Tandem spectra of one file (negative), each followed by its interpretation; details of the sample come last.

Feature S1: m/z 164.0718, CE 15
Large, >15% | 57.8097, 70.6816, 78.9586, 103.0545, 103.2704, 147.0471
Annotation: The ion is C9H10NO2-. A better scan would help confirm this. Elutes at 1.5 min.

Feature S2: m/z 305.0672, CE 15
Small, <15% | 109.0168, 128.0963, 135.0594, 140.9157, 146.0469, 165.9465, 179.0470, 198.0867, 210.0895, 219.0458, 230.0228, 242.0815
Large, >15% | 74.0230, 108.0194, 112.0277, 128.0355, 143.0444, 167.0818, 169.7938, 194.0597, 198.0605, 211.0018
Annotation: Reads as multiply charged ion. Another ion of the same compound would help confirm this. (p = 0.90). Elutes at 1.7 min.

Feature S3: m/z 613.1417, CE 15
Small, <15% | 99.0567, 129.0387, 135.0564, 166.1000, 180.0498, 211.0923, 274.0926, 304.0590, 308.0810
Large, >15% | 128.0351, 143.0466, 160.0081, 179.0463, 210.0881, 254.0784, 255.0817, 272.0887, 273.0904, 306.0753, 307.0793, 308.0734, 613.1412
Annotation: Candidate ion formulas, none certain: C24H29N4O13S- (100% of fragment height). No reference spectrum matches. Elutes at 1.7 min.

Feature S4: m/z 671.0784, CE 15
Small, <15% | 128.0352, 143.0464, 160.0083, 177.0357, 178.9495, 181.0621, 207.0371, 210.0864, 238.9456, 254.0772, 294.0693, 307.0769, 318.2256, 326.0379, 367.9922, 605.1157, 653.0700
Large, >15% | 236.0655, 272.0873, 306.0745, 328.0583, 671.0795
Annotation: Losses from the precursor: H2O to 653.0700. Formula: undetermined. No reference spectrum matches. Elutes at 1.8 min.

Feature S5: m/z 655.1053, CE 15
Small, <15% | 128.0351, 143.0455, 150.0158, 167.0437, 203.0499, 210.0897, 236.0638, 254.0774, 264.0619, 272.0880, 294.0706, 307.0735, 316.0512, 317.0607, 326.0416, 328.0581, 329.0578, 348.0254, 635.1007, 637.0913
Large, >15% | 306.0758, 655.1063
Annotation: Formula: undetermined. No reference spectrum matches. Elutes at 1.8 min.

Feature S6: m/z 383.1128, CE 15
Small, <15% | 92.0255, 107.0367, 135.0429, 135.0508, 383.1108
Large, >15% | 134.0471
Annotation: Likely S-adenosylhomocysteine, Nc1ncnc2c1ncn2C1OC(CSCCC(N)C(=O)O)C(O)C1O (C14H20N6O5S, [M-H]-). (p = 0.73). Elutes at 2.0 min.
Possible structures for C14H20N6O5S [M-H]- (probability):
  S-adenosylhomocysteine, Nc1ncnc2c1ncn2C1OC(CSCCC(N)C(=O)O)C(O)C1O (73%)
  other (27%)
Assigned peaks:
  107.0367 = C4H3N4-
  383.1108 = precursor

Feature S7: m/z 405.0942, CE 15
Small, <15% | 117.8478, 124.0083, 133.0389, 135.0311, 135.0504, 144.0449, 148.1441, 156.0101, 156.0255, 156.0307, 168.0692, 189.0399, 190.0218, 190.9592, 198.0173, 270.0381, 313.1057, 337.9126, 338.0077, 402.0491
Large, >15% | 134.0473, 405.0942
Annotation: [M+Na-2H]- of C14H20N6O5S; best candidate, uncertain: S-adenosylhomocysteine, Nc1ncnc2c1ncn2C1OC(CSCCC(N)C(=O)O)C(O)C1O. Another ion of the same compound would help confirm this. (p = 0.68). Elutes at 2.0 min.
Assigned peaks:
  124.0083 = C2H6NO3S-
  133.0389 = C5H6N2NaO-
  144.0449 = C9H6NO-
  189.0399 = C6H6N4NaO2-
  405.0942 = precursor

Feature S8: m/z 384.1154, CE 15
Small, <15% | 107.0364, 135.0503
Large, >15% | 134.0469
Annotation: [M-H]- of C14H20N6O5S; best candidate, uncertain: S-adenosylhomocysteine, Nc1ncnc2c1ncn2C1OC(CSCCC(N)C(=O)O)C(O)C1O. Likely class: 5'-deoxyribonucleosides. The selected precursor is its M+1 isotope peak. (p = 0.64). Elutes at 2.1 min.

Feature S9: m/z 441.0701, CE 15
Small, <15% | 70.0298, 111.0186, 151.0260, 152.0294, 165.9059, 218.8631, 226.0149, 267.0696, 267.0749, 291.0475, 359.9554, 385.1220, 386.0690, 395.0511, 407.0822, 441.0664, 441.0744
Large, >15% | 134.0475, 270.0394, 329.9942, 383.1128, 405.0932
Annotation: Losses from the precursor: HCl to 405.0932. Formula: undetermined. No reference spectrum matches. Elutes at 2.1 min.

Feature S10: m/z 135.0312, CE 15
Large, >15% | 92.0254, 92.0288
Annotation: C5H3N4O-; most likely C5H4N4O as [M-H]-. No structure assigned. A better scan would help confirm this. (p = 0.92). Elutes at 2.2 min.
Possible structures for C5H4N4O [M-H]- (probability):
  Hypoxanthine, Oc1ncnc2nc[nH]c12 (29%)
  2-Hydroxypurine, O=c1ncc2[nH]cnc2[nH]1 (4%)
  other (67%)
Assigned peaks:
  92.0254 = C4H2N3- (loss of HNCO)

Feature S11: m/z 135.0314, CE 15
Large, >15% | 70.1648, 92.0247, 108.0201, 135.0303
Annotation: C5H3N4O-; most likely C5H4N4O as [M-H]-. No structure assigned. A better scan would help confirm this. (p = 0.90). Elutes at 2.4 min.
Possible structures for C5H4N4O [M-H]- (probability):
  Allopurinol, Oc1ncnc2n[nH]cc12 (23%)
  Hypoxanthine, Oc1ncnc2nc[nH]c12 (3%)
  2,7-dihydropyrazolo[4,3-d]pyrimidin-3-one, O=C1NN=C2CN=CN=C12 (3%)
  other (71%)
Assigned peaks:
  92.0247 = C4H2N3- (loss of HNCO)
  108.0201 = C4H2N3O- (loss of HCN)
  135.0303 = precursor

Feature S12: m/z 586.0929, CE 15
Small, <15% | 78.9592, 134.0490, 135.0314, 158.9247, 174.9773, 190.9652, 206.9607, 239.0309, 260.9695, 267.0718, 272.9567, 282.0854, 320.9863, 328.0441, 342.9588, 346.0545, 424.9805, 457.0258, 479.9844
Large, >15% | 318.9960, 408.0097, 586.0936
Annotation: C17H26N5O14P2-; most likely C17H27N5O14P2 as [M-H]-. No structure assigned. (p = 0.79). Elutes at 2.5 min.
Possible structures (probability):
  CCOC1OC(COP(=O)(O)OP(=O)(O)OCC2OC(n3cnc4c(N)ncnc43)C(O)C2O)C(O)C1O as [M-H]- (36%)
  Nc1ncnc2c1ncn2C1OC(COP(=O)(O)OP(=O)(O)OC2CC(CO)C(O)C(O)C2O)C(O)C1O as [M-H]- (20%)
  Nc1ncnc2c1ncn2C1OC(COP(=O)(O)OP(=O)(O)OCC2OCCC2O)C(O)C1O as [M+CH3COO]- (4%)
  other (40%)
Assigned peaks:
  78.9592 = O3P-
  135.0314 = C5H3N4O-
  174.9773 = C4HNO7-•
  190.9652 = C3H3N3O3P2-•
  424.9805 = C11H11N2O12P2- (loss of C6H15N3O2)
  586.0936 = precursor

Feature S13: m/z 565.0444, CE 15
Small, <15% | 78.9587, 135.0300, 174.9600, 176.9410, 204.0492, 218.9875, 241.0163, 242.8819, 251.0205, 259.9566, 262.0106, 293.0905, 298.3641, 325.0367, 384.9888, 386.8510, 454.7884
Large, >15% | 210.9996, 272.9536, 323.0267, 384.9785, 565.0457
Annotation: Likely Uridine diphosphate glucose, O=c1nc(O)ccn1C1OC(COP(=O)(O)OP(=O)(O)OC2OC(CO)C(O)C(O)C2O)C(O)C1O or a close isomer (C15H24N2O17P2, [M-H]-). Likely class: Pyrimidine nucleotides. (p = 0.77). Elutes at 2.7 min.
Possible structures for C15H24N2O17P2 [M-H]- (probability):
  Uridine diphosphate glucose, O=c1nc(O)ccn1C1OC(COP(=O)(O)OP(=O)(O)OC2OC(CO)C(O)C(O)C2O)C(O)C1O (77%)
  O=c1ccn(C2OC(COP(=O)(O)OP(=O)(O)OC3OC(C(O)CO)C(O)C3O)C(O)C2O)c(=O)[nH]1 (8%)
  O=CC(O)C(O)C(O)C(CO)OP(=O)(OCC1OC(n2ccc(=O)[nH]c2=O)C(O)C1O)OP(=O)(O)O (5%)
  other (10%)
Assigned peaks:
  78.9587 = O3P-
  135.0300 = C4H7O5-
  174.9600 = C4H3NO3P2-•
  293.0905 = C10H18N2O6P-
  565.0457 = precursor

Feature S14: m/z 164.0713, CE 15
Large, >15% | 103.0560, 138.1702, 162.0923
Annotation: The ion is C9H10NO2-. Some main peaks are unassigned, so the spectrum may be mixed. Elutes at 2.7 min.

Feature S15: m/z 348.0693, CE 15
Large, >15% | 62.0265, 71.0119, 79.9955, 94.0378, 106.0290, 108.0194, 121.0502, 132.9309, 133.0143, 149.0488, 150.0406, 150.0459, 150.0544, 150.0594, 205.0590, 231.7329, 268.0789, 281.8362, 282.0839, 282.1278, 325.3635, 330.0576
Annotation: Best ion formula, uncertain: C14H15NNaO8-. Another ion of the same compound would help confirm this. Elutes at 2.7 min.

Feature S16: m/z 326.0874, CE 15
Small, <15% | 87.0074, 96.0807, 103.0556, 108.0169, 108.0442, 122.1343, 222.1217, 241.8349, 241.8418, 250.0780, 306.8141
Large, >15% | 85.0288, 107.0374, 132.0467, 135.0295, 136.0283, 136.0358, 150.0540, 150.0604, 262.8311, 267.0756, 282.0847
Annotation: [M-H]- of C14H17NO8; a weak lead is Acetaminophen glucuronide, CC(=O)Nc1ccc(OC2OC(C(=O)O)C(O)C(O)C2O)cc1 or something close to it. (p = 0.54). Elutes at 2.7 min.
Possible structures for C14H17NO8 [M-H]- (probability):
  Acetaminophen glucuronide, CC(=O)Nc1ccc(OC2OC(C(=O)O)C(O)C(O)C2O)cc1 (32%)
  CC(=O)Nc1ccccc1OC1OC(C(=O)O)C(O)C(O)C1O (6%)
  other (62%)
Assigned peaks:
  85.0288 = C4H5O2-
  103.0556 = C8H7-
  107.0374 = C6H5NO-•
  132.0467 = C8H6NO- (loss of C6H10O7)
  135.0295 = C4H7O5- (loss of C10H9NO3)
  267.0756 = C12H13NO6-•

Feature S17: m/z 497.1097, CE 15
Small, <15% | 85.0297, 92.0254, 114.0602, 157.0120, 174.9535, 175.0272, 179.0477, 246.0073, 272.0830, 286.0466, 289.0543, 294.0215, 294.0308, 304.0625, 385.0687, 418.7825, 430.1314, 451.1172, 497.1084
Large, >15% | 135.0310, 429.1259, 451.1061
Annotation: Best ion formula, uncertain: C17H22N4NaO12-. Another ion of the same compound would help confirm this. (p = 0.74). Elutes at 2.9 min.
Assigned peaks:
  92.0254 = C4H2N3-
  157.0120 = C4H6NaO5-
  304.0625 = C6H14N3O11- (loss of C11H8NNaO)
  451.1061 = C16H20N4NaO10- (loss of CH2O2)

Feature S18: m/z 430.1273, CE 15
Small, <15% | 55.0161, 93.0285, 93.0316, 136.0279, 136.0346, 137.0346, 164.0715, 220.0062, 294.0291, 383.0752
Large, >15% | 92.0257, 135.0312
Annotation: C16H21N4O10-; most likely C16H22N4O10 as [M-H]-. No structure assigned. The selected precursor is its M+1 isotope peak. (p = 0.92). Elutes at 3.0 min.

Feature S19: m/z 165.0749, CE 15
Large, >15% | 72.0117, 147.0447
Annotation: C9H10NO2-; most likely C9H11NO2 as [M-H]-. No structure assigned. The selected precursor is its M+1 isotope peak. (p = 0.89). Elutes at 3.0 min.

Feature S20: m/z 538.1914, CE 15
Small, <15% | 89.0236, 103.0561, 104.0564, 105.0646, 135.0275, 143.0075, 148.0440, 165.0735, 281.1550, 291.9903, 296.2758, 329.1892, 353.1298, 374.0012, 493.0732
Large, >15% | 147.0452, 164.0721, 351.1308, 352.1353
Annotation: Candidate ion formulas, none certain: C26H36NO7S2- (83% of fragment height). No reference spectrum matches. Elutes at 3.0 min.

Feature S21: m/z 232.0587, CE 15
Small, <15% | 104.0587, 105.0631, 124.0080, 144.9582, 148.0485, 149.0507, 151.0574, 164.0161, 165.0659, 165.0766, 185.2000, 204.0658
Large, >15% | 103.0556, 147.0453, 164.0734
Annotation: C10H11NNaO4-; most likely C9H11NO2 as [M-H+HCOONa]-. No structure assigned. Another ion of the same compound would help confirm this. (p = 0.90). Elutes at 3.0 min.
Assigned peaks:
  103.0556 = C8H7- (loss of C2H4NNaO4)
  147.0453 = C9H7O2- (loss of CH4NNaO2)

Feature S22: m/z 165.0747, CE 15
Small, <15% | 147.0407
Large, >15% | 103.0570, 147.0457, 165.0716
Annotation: The ion is C9H10NO2-. The selected precursor is its M+1 isotope peak. Elutes at 3.1 min.

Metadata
Mass spectrometer: Waters SYNAPT G2-S
